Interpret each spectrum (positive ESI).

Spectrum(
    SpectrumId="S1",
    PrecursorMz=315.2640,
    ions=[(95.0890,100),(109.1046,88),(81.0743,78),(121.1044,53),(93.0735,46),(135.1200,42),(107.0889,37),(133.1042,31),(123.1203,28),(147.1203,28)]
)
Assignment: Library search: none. No confident formula. Observed at 347 s.

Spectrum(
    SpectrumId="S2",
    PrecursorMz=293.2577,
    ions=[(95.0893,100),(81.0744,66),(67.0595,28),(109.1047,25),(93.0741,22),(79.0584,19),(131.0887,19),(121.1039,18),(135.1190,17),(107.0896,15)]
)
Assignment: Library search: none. No confident formula. Observed at 353 s.

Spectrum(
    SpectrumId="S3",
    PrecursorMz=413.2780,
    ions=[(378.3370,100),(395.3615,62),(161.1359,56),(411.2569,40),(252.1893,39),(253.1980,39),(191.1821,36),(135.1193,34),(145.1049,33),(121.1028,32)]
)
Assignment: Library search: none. No confident formula. Observed at 353 s.

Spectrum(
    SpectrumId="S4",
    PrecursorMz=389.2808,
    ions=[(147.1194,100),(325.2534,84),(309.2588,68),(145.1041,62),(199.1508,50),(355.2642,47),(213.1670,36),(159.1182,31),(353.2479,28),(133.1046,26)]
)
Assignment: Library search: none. No confident formula. Observed at 356 s.

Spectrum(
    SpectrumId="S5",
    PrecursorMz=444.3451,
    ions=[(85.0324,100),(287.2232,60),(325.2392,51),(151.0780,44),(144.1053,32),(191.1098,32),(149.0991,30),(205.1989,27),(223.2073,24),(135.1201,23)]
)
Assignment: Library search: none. No confident formula. Observed at 358 s.

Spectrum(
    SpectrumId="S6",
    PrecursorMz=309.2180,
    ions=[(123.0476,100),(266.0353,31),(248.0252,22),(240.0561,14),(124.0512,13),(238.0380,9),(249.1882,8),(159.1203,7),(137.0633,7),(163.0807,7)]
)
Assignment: Likely calcium adduct ion: CaC11H33N4O3+. Observed at 378 s.

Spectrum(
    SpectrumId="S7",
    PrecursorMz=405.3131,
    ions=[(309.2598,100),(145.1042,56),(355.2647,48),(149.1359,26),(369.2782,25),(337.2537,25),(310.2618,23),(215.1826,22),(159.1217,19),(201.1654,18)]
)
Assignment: Tentative composition C27H42NaO+. Another ion of the same compound would help confirm this. Some main peaks are unassigned, so the spectrum may be mixed. Observed at 405 s.

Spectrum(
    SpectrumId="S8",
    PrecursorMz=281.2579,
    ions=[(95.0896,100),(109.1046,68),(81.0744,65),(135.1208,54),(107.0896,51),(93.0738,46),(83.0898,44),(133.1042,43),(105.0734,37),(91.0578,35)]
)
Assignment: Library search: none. No confident formula. Observed at 409 s.

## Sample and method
Source: Mus musculus
MS platform: impact
Time: day 10 post-infection
Treatment: uninfected control
Method: LC-MS C18 positive ESI, maXis Impact
Extract: 50% methanol
Infection phase: post
Latitude and longitude as deposited: 32.84 N, 117.26 W
Health: healthy
Material: feces
